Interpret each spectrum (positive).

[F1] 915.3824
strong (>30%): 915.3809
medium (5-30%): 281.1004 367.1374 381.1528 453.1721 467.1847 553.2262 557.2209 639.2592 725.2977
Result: Ion C41H64NaO21+, likely [M+Na]+ of C41H64O21; structure open. (p = 0.83). tR 5.7 min.
Annotated peaks: m/z 639.2592 C29H44NaO14+ | m/z 915.3809 C41H64NaO21+ precursor

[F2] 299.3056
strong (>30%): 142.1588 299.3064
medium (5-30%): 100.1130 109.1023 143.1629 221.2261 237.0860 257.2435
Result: Tentatively N,N-dibutyl-2-(dibutylamino)acetamide, CCCCN(CCCC)CC(=O)N(CCCC)CCCC (C18H38N2O, [M+H]+). (p = 0.52). tR 3.4 min.
Annotated peaks: m/z 100.1130 C6H14N+ | m/z 142.1588 C9H20N+ | m/z 221.2261 C16H29+ loss of C2H10N2O | m/z 299.3064 C18H39N2O+ precursor
Structure candidates for C18H38N2O [M+H]+, most likely first: 52% N,N-dibutyl-2-(dibutylamino)acetamide, CCCCN(CCCC)CC(=O)N(CCCC)CCCC | 48% none of these

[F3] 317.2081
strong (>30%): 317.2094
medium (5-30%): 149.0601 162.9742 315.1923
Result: Ion formula probably C18H30NaO3+. A better scan would help confirm this. tR 5.6 min.

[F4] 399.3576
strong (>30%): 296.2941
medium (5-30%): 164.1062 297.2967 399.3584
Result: Likely pendecamaine, CCCCCCCCCCCCCCCC(=O)NCCC[N+](C)(C)CC(=O)[O-] or a close isomer (C23H46N2O3, [M+H]+). (p = 0.76). tR 5.0 min.
Annotated peaks: m/z 164.1062 C10H14NO+ | m/z 296.2941 C19H38NO+ | m/z 399.3584 C23H47N2O3+ precursor
Structure candidates for C23H46N2O3 [M+H]+, most likely first: 76% pendecamaine, CCCCCCCCCCCCCCCC(=O)NCCC[N+](C)(C)CC(=O)[O-] | 24% none of these

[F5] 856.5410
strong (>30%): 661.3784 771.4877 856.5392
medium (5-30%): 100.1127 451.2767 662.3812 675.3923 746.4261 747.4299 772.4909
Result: Ion C44H75N5NaO10+, likely [M+Na]+ of C44H75N5O10; structure open. (p = 0.79). tR 7.0 min.
Annotated peaks: m/z 100.1127 C6H14N+ | m/z 746.4261 C36H61N5NaO10+ | m/z 856.5392 C44H75N5NaO10+ precursor
Structure candidates for C44H75N5O10 [M+Na]+, most likely first: 10% Aurilide B, CCC=C(C)C1OC(=O)C(C)N(C)C(=O)C(C(C)C)NC(=O)CN(C)C(=O)C(C(C)CC)N(C)C(=O)C(C(C)C)NC(=O)C(C(C)CC)OC(=O)C(C)=CCC(O)C1C | 4% Aurilide A, CCC=C(C)C1OC(=O)C(C)N(C)C(=O)C(C(C)C)NC(=O)CN(C)C(=O)C(CC(C)C)N(C)C(=O)C(C(C)C)NC(=O)C(C(C)CC)OC(=O)C(C)=CCC(O)C1C | 86% none of these

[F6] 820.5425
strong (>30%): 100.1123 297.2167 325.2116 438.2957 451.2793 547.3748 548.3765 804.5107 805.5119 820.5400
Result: Ion C43H74N5O10+, likely [M+H]+ of C43H73N5O10; structure open. (p = 0.78). tR 6.7 min.
Annotated peaks: m/z 100.1123 C6H14N+ | m/z 297.2167 C16H29N2O3+ | m/z 325.2116 C17H29N2O4+ | m/z 438.2957 C23H40N3O5+ | m/z 451.2793 C24H39N2O6+ | m/z 547.3748 C31H51N2O6+ | m/z 804.5107 C42H70N5O10+ loss of CH4 | m/z 820.5400 C43H74N5O10+ precursor

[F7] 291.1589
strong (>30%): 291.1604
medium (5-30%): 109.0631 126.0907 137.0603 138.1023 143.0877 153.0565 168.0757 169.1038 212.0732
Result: Composition C17H23O4+; not identified further. A better scan would help confirm this. tR 3.2 min.

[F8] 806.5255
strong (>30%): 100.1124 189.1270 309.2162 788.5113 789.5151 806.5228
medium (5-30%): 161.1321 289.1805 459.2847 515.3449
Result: Mass differences fit H2O to 788.5113. Fragments with one fitting formula: 161.1321 C12H17+, 100.1124 C6H14N+. tR 5.6 min.

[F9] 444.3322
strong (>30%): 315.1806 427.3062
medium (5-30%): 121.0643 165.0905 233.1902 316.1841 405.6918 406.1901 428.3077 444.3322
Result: [M+NH4]+ of C24H42O6, probably CC(C)(C)CC(C)(C)c1ccc(OCCOCCOCCOCCOCCO)cc1. (p = 0.74). tR 5.5 min.
Annotated peaks: m/z 121.0643 C8H9O+ | m/z 165.0905 C10H13O2+ | m/z 233.1902 C16H25O+ (*CCOc1ccc(C(C)(C)CC(C)(C)C)cc1) | m/z 315.1806 C16H27O6+ (*c1ccc(OCCOCCOCCOCCOCCO)cc1) | m/z 427.3062 C24H43O6+ loss of NH3 | m/z 444.3322 C24H46NO6+ precursor
Structure candidates for C24H42O6 [M+NH4]+, most likely first: 74% CC(C)(C)CC(C)(C)c1ccc(OCCOCCOCCOCCOCCO)cc1 | 5% CCCCCC(C)(C)c1ccc(OCCOCCOCCOCCOCCO)cc1 | 21% none of these

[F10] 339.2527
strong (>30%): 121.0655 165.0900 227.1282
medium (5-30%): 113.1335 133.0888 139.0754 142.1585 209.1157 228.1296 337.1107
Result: Tentatively CC(C)(C)CC(C)(C)c1ccc(OCCOCCOCCO)cc1 (C20H34O4, [M+H]+). (p = 0.67). tR 5.6 min.
Annotated peaks: m/z 113.1335 C8H17+ | m/z 121.0655 C8H9O+ | m/z 139.0754 C8H11O2+ | m/z 165.0900 C10H13O2+ | m/z 209.1157 C12H17O3+ | m/z 227.1282 C12H19O4+
Structure candidates for C20H34O4 [M+H]+, most likely first: 67% CC(C)(C)CC(C)(C)c1ccc(OCCOCCOCCO)cc1 | 3% CCCCCC(C)(C)c1ccc(OCCOCCOCCO)cc1 | 30% none of these

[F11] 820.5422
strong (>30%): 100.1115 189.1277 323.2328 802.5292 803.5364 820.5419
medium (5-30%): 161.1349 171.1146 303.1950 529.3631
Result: Mass differences fit H2O to 802.5292. Fragments with one fitting formula: 100.1115 C6H14N+. tR 6.0 min.

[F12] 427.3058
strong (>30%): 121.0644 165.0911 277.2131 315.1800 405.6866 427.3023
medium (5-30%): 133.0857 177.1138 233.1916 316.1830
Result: Ion formula probably C24H43O6+. A better scan would help confirm this. (p = 0.74). tR 5.5 min.
Annotated peaks: m/z 121.0644 C8H9O+ | m/z 165.0911 C10H13O2+ | m/z 315.1800 C16H27O6+ | m/z 427.3023 C24H43O6+ precursor
Structure candidates for C24H42O6 [M+H]+, most likely first: 19% CCCCC(CCC)OCCOCCOCCOCCOCCOc1ccccc1 | 8% CC(C)(C)CC(C)(C)c1ccc(OCCOCCOCCOCCOCCO)cc1 | 4% CCCCCCCCc1ccc(OCCOCCOCCOCCOCCO)cc1 | 4% CCCCCCCCOCCOCCOCCOCCOCCOc1ccccc1 | 3% CCCCCC(C)(C)c1ccc(OCCOCCOCCOCCOCCO)cc1 | 62% none of these

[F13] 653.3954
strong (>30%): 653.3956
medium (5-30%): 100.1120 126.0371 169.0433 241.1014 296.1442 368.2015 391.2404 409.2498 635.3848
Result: Mass differences fit H2O to 635.3848. Fragments with one fitting formula: 100.1120 C6H14N+. tR 4.8 min.

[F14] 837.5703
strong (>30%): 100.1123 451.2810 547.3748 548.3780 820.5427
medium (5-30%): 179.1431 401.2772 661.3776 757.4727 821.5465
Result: [M+NH4]+ of C43H73N5O10; a weak lead is CCC=C(C)C1OC(=O)C(C)N(C)C(=O)C(C(C)C)NC(=O)CN(C)C(=O)C(CC(C)C)N(C)C(=O)C(C(C)C)NC(=O)C(C(C)C)OC(=O)C(C)=CCC(O)C1C or something close to it. This ion alone may not settle the call. (p = 0.51). tR 6.5 min.
Annotated peaks: m/z 100.1123 C6H14N+ | m/z 179.1431 C12H19O+ | m/z 547.3748 C31H51N2O6+ | m/z 661.3776 C36H55NO10+• | m/z 820.5427 C43H74N5O10+ loss of NH3

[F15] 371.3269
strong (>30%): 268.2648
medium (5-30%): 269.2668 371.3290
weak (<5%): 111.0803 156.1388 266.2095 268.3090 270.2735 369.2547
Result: Ion formula probably C21H43N2O3+. (p = 0.77). tR 3.8 min.
Annotated peaks: m/z 156.1388 C9H18NO+ | m/z 268.2648 C17H34NO+ | m/z 371.3290 C21H43N2O3+ precursor

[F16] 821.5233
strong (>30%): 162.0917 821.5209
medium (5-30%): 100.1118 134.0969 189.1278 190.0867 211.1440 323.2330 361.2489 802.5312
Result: Fragments with one fitting formula: 134.0969 C9H12N+, 100.1118 C6H14N+. tR 6.1 min.

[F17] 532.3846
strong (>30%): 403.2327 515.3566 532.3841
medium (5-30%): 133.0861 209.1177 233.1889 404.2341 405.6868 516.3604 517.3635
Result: [M+NH4]+ of C28H50O8, probably CC(C)(C)CC(C)(C)c1ccc(OCCOCCOCCOCCOCCOCCOCCO)cc1. A better scan would help confirm this. (p = 0.71). tR 5.5 min.
Annotated peaks: m/z 209.1177 C12H17O3+ | m/z 233.1889 C16H25O+ (*CCOc1ccc(C(C)(C)CC(C)(C)C)cc1) | m/z 403.2327 C20H35O8+ (*c1ccc(OCCOCCOCCOCCOCCOCCOCCO)cc1) | m/z 515.3566 C28H51O8+ loss of NH3 | m/z 532.3841 C28H54NO8+ precursor
Structure candidates for C28H50O8 [M+NH4]+, most likely first: 71% CC(C)(C)CC(C)(C)c1ccc(OCCOCCOCCOCCOCCOCCOCCO)cc1 | 3% CCCCCC(C)(C)c1ccc(OCCOCCOCCOCCOCCOCCOCCO)cc1 | 26% none of these

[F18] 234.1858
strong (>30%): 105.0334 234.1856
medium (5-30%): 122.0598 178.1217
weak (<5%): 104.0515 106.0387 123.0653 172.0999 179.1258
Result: Tentatively N,N-dibutylbenzamide, CCCCN(CCCC)C(=O)c1ccccc1 (C15H23NO, [M+H]+). (p = 0.51). tR 4.5 min.
Annotated peaks: m/z 105.0334 C7H5O+ | m/z 122.0598 C7H8NO+ | m/z 178.1217 C11H16NO+ loss of C4H8 | m/z 234.1856 C15H24NO+ precursor
Structure candidates for C15H23NO [M+H]+, most likely first: 51% N,N-dibutylbenzamide, CCCCN(CCCC)C(=O)c1ccccc1 | 49% none of these

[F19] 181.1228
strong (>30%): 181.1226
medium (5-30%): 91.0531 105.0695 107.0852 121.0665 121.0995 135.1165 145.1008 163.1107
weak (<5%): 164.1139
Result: [M+H]+ of C11H16O2, probably Dihydroactinidiolide, CC1(C)CCCC2(C)OC(=O)C=C12. (p = 0.74). tR 3.2 min.
Annotated peaks: m/z 91.0531 C7H7+ loss of C4H10O2 | m/z 105.0695 C8H9+ loss of C3H8O2 | m/z 107.0852 C8H11+ loss of C3H6O2 | m/z 135.1165 C10H15+ loss of CH2O2 | m/z 145.1008 C11H13+ loss of 2 H2O | m/z 163.1107 C11H15O+ loss of H2O | m/z 181.1226 C11H17O2+ precursor
Structure candidates for C11H16O2 [M+H]+, most likely first: 74% Dihydroactinidiolide, CC1(C)CCCC2(C)OC(=O)C=C12 | 6% 3,6,6-trimethyl-4,5,7,7a-tetrahydro-1-benzofuran-2-one, CC1=C2CCC(C)(C)CC2OC1=O | 5% 3,4-dimethyl-1-oxaspiro[4.5]dec-3-en-2-one, CC1=C(C)C2(CCCCC2)OC1=O | 15% none of these

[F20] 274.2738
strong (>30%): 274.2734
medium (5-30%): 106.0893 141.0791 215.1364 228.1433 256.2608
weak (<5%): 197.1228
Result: Ion formula probably C16H36NO2+. tR 3.3 min.

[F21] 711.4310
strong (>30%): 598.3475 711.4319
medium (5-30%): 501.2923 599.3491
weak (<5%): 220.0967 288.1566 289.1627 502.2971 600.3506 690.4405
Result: Ion C37H60N4NaO8+, likely [M+Na]+ of C37H60N4O8; structure open. A better scan would help confirm this. (p = 0.90). tR 5.8 min.
Annotated peaks: m/z 220.0967 C12H14NO3+ | m/z 711.4319 C37H60N4NaO8+ precursor
Structure candidates for C37H60N4O8 [M+Na]+, most likely first: 31% Veraguamide C, C#CCCCC1OC(=O)C(C(C)C)N(C)C(=O)C2CCCN2C(=O)C(C(C)CC)OC(=O)C(C(C)C)N(C)C(=O)C(C(C)C)NC(=O)C1C | 69% none of these

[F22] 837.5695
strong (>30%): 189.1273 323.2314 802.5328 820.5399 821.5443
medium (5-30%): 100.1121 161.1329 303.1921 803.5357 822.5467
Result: Mass differences fit NH3 to 820.5399, H2O + NH3 to 802.5328. Fragments with one fitting formula: 161.1329 C12H17+, 100.1121 C6H14N+. tR 6.1 min.

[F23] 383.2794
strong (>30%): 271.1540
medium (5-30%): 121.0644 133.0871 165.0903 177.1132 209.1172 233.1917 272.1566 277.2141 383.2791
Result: Tentatively Triton X-45(n=4), CC(C)(C)CC(C)(C)c1ccc(OCCOCCOCCOCCO)cc1 (C22H38O5, [M+H]+). (p = 0.69). tR 5.6 min.
Annotated peaks: m/z 121.0644 C8H9O+ | m/z 165.0903 C10H13O2+ | m/z 209.1172 C12H17O3+ | m/z 271.1540 C14H23O5+ | m/z 383.2791 C22H39O5+ precursor
Structure candidates for C22H38O5 [M+H]+, most likely first: 69% Triton X-45(n=4), CC(C)(C)CC(C)(C)c1ccc(OCCOCCOCCOCCO)cc1 | 4% CCCCCC(C)(C)c1ccc(OCCOCCOCCOCCO)cc1 | 27% none of these

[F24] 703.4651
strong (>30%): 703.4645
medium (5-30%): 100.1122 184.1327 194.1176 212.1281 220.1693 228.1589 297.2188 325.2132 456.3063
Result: [M+H]+ of C38H62N4O8; a weak lead is C#CCCCC1OC(=O)C(C(C)CC)N(C)C(=O)C2CCCN2C(=O)C(C(C)C)OC(=O)C(C(C)CC)N(C)C(=O)C(C(C)C)NC(=O)C1C or something close to it. Class: Peptidomimetics. A better scan would help confirm this. (p = 0.52). tR 6.4 min.
Annotated peaks: m/z 100.1122 C6H14N+ | m/z 184.1327 C10H18NO2+ | m/z 194.1176 C11H16NO2+ | m/z 212.1281 C11H18NO3+ | m/z 220.1693 C14H22NO+ | m/z 228.1589 C12H22NO3+ | m/z 297.2188 C16H29N2O3+ | m/z 325.2132 C17H29N2O4+ | m/z 456.3063 C23H42N3O6+ | m/z 703.4645 C38H63N4O8+ precursor

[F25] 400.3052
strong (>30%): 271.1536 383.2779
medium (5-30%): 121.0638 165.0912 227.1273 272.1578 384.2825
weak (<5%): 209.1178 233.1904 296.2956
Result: Tentatively Triton X-45(n=4), CC(C)(C)CC(C)(C)c1ccc(OCCOCCOCCOCCO)cc1 (C22H38O5, [M+NH4]+). (p = 0.67). tR 5.6 min.
Annotated peaks: m/z 121.0638 C8H9O+ | m/z 165.0912 C10H13O2+ | m/z 227.1273 C12H19O4+ | m/z 271.1536 C14H23O5+ | m/z 296.2956 C19H38NO+ | m/z 383.2779 C22H39O5+ loss of NH3
Structure candidates for C22H38O5 [M+NH4]+, most likely first: 67% Triton X-45(n=4), CC(C)(C)CC(C)(C)c1ccc(OCCOCCOCCOCCO)cc1 | 3% CCCCCC(C)(C)c1ccc(OCCOCCOCCOCCO)cc1 | 30% none of these

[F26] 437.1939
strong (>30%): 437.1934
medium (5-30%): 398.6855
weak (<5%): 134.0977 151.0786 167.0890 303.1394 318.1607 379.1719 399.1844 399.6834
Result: Ion formula probably C24H30NaO6+. A better scan would help confirm this. tR 3.8 min.

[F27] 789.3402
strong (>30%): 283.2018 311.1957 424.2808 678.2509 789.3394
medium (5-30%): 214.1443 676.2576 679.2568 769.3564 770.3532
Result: Ion C37H59BrN4NaO8+, likely [M+Na]+ of C37H59BrN4O8; structure open. This ion alone may not settle the call. (p = 0.70). tR 6.9 min.
Annotated peaks: m/z 214.1443 C11H20NO3+ | m/z 789.3394 C37H59BrN4NaO8+ precursor

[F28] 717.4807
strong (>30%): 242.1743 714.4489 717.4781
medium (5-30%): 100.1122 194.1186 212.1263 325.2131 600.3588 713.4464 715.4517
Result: Ion formula probably C39H65N4O8+. A better scan would help confirm this. (p = 0.73). tR 6.9 min.
Annotated peaks: m/z 100.1122 C6H14N+ | m/z 194.1186 C11H16NO2+ | m/z 212.1263 C9H16N4O2+• | m/z 242.1743 C13H24NO3+ | m/z 325.2131 C17H29N2O4+ | m/z 717.4781 C39H65N4O8+ precursor
Structure candidates for C39H64N4O8 [M+H]+, most likely first: 24% Veraguamide E, C#CCCCC1OC(=O)C(C(C)C)N(C)C(=O)C2CCCN2C(=O)C(C(C)CC)OC(=O)C(C(C)CC)N(C)C(=O)C(C(C)CC)NC(=O)C1C | 7% C#CCCCC1OC(=O)C(C(C)CC)N(C)C(=O)C2CCCN2C(=O)C(C(C)CC)OC(=O)C(C(C)CC)N(C)C(=O)C(C(C)C)NC(=O)C1C | 69% none of these

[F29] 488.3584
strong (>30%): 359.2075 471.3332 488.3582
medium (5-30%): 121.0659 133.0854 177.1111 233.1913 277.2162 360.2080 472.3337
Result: [M+NH4]+ of C26H46O7, probably CC(C)(C)CC(C)(C)c1ccc(OCCOCCOCCOCCOCCOCCO)cc1. Class: Benzene and substituted derivatives. (p = 0.76). tR 5.5 min.
Annotated peaks: m/z 233.1913 C16H25O+ (*CCOc1ccc(C(C)(C)CC(C)(C)C)cc1) | m/z 359.2075 C18H31O7+ (*c1ccc(OCCOCCOCCOCCOCCOCCO)cc1) | m/z 471.3332 C26H47O7+ loss of NH3 | m/z 488.3582 C26H50NO7+ precursor
Structure candidates for C26H46O7 [M+NH4]+, most likely first: 76% CC(C)(C)CC(C)(C)c1ccc(OCCOCCOCCOCCOCCOCCO)cc1 | 24% none of these

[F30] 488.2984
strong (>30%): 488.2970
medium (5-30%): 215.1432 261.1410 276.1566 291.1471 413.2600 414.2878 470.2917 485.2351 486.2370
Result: Ion formula probably C26H43NNaO6+. A better scan would help confirm this. tR 3.1 min.

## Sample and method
Source: Cyanobacteria
MS platform: maXis
Dataset: Cyanobacteria Plate 32 33 34
Tags: cyanobacterial extracts
MassIVE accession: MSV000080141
